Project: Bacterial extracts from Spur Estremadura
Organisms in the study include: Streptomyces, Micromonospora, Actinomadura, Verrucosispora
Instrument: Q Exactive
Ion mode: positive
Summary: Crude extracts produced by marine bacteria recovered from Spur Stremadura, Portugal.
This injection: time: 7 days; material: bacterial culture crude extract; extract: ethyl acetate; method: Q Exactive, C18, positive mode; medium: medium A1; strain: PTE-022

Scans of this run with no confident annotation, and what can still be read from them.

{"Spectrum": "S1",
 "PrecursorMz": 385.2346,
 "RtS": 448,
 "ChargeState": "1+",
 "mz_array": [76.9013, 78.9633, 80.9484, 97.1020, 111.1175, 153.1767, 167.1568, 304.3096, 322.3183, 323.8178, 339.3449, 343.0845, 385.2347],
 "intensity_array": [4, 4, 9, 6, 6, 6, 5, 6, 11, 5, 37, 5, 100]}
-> Small ions: 111.1175 C8H15+, 97.1020 C7H13+. No confident formula. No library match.

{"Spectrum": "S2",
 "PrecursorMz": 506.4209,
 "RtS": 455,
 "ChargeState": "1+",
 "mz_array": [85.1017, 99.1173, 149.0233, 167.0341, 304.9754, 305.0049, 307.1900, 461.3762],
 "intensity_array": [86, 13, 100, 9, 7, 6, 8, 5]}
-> Tentative composition C29H57NNaO4+. This ion alone may not settle the call.

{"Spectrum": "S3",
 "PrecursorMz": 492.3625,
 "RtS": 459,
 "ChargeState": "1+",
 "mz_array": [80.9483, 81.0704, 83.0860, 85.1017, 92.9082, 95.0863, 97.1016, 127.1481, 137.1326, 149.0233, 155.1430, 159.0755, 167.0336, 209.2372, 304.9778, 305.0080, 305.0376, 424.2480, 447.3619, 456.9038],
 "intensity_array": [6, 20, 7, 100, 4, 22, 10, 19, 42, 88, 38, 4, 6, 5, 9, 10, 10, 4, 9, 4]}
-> Small ions: 127.1481 C9H19+, 97.1016 C7H13+, 95.0863 C7H11+, 85.1017 C6H13+, 83.0860 C6H11+. No confident formula. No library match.

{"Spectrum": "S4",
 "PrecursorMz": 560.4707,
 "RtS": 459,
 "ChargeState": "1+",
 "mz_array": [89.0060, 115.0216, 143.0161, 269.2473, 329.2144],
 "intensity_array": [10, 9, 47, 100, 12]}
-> Tentative composition C32H66NO4S+.
Candidates for C32H62O4S [M+NH4]+, with the chance of each: tridecyl 3-(3-oxo-3-tridecoxypropyl)sulfanylpropanoate, CCCCCCCCCCCCCOC(=O)CCSCCC(=O)OCCCCCCCCCCCCC 0.16; something else 0.84
Annotated peaks: 269.2473 C17H33O2+; 143.0161 C6H7O2S+; 115.0216 C5H7OS+; 89.0060 C3H5OS+

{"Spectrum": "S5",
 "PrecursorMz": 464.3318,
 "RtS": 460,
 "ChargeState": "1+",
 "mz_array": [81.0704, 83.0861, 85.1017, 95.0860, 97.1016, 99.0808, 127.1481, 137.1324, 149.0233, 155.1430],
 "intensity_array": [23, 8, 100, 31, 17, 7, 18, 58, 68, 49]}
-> Small ions: 127.1481 C9H19+, 97.1016 C7H13+, 85.1017 C6H13+, 83.0861 C6H11+. No confident formula. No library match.

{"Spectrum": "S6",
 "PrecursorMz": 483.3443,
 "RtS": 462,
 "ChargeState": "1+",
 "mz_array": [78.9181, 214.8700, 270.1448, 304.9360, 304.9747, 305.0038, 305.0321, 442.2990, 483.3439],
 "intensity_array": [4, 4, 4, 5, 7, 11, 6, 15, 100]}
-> Tentative composition C29H48NaO4+. This ion alone may not settle the call.

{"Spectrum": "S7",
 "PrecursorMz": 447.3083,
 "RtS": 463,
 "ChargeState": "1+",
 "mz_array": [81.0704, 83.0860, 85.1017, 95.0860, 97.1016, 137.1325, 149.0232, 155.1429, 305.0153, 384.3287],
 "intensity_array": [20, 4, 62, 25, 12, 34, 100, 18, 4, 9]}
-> Ion C27H43O5+, likely [M+H]+ of C27H42O5; structure open.
Annotated peaks: 155.1429 C10H19O+; 149.0232 C8H5O3+; 137.1325 C10H17+; 97.1016 C7H13+; 95.0860 C7H11+; 85.1017 C6H13+; 83.0860 C6H11+; 81.0704 C6H9+

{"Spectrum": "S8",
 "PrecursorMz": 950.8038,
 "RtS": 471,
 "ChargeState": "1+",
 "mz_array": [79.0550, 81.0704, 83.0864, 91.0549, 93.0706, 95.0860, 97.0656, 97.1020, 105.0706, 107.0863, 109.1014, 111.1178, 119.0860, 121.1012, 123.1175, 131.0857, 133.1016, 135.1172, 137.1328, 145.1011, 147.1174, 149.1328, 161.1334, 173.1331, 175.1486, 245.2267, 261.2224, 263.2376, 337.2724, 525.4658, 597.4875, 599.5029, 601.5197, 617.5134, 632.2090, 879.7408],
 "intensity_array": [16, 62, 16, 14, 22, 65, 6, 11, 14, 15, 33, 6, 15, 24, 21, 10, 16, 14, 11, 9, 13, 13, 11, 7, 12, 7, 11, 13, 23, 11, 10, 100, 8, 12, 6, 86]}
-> Tentative composition C57H108NO9+.
Annotated peaks: 617.5134 C39H69O5+; 601.5197 C39H69O4+; 337.2724 C21H37O3+; 263.2376 C18H31O+; 261.2224 C18H29O+; 245.2267 C18H29+; 175.1486 C13H19+; 173.1331 C13H17+; 161.1334 C12H17+; 149.1328 C11H17+; 147.1174 C11H15+; 145.1011 C11H13+; 137.1328 C10H17+; 135.1172 C10H15+; 133.1016 C10H13+; 131.0857 C10H11+; 123.1175 C9H15+; 121.1012 C9H13+; 119.0860 C9H11+; 111.1178 C8H15+; 109.1014 C8H13+; 107.0863 C8H11+; 105.0706 C8H9+; 97.1020 C7H13+; 97.0656 C6H9O+; 95.0860 C7H11+; 93.0706 C7H9+; 91.0549 C7H7+; 83.0864 C6H11+; 81.0704 C6H9+; 79.0550 C6H7+

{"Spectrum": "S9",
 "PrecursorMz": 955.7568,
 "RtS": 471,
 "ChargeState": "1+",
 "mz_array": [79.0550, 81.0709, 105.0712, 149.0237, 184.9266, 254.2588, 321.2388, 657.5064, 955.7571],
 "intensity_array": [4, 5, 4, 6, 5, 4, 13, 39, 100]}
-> Tentative composition C57H104NaO9+.
Annotated peaks: 955.7571 precursor; 321.2388 C18H34NaO3+; 149.0237 C8H5O3+; 105.0712 C8H9+; 81.0709 C6H9+; 79.0550 C6H7+

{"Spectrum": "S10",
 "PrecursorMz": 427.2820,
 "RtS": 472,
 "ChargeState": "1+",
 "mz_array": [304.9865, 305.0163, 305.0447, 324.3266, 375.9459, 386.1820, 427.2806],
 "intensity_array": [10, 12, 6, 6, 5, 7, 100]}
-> Composition C25H40NaO4+; not identified further. This ion alone may not settle the call.

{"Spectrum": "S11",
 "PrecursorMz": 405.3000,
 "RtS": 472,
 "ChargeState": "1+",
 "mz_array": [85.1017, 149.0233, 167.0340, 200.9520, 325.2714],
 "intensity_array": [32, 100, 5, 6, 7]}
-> Tentatively 2-O-(6-methylheptyl) 1-O-nonyl benzene-1,2-dicarboxylate, CCCCCCCCCOC(=O)c1ccccc1C(=O)OCCCCCC(C)C or a related isomer (C25H40O4, [M+H]+). Likely class: Benzene and substituted derivatives.
Annotated peaks: 325.2714 C20H37O3+ (loss of C5H4O); 167.0340 C8H7O4+; 149.0233 C8H5O3+; 85.1017 C6H13+

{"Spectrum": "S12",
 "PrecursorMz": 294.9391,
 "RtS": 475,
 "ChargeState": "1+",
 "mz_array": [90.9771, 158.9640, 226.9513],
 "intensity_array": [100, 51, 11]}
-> Likely inorganic or metal-containing ion.

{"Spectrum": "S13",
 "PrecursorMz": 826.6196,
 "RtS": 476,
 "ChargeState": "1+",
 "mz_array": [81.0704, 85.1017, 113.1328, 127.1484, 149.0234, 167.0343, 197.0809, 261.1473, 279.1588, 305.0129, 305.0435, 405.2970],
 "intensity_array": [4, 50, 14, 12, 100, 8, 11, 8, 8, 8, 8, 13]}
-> Tentatively 2-O-(6-methylheptyl) 1-O-nonyl benzene-1,2-dicarboxylate, CCCCCCCCCOC(=O)c1ccccc1C(=O)OCCCCCC(C)C or a related isomer (C25H40O4, [2M+NH4]+). This ion alone may not settle the call.
Annotated peaks: 405.2970 C25H41O4+; 279.1588 C16H23O4+; 261.1473 C16H21O3+; 197.0809 C10H13O4+; 167.0343 C8H7O4+; 149.0234 C8H5O3+; 127.1484 C9H19+; 113.1328 C8H17+; 85.1017 C6H13+; 81.0704 C6H9+

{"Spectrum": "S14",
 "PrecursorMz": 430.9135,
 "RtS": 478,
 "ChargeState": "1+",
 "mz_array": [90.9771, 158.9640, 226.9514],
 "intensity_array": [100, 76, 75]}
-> Likely inorganic or metal-containing ion.

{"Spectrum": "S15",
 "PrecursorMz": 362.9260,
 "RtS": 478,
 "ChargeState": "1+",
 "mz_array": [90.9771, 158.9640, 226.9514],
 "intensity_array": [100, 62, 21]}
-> Likely inorganic or metal-containing ion.

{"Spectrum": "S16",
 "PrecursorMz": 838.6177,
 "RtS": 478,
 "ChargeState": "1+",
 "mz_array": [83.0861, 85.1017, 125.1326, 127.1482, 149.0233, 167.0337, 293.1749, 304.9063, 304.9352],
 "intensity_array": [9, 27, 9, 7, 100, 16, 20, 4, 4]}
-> Small ions: 127.1482 C9H19+, 125.1326 C9H17+, 85.1017 C6H13+, 83.0861 C6H11+. No confident formula. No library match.
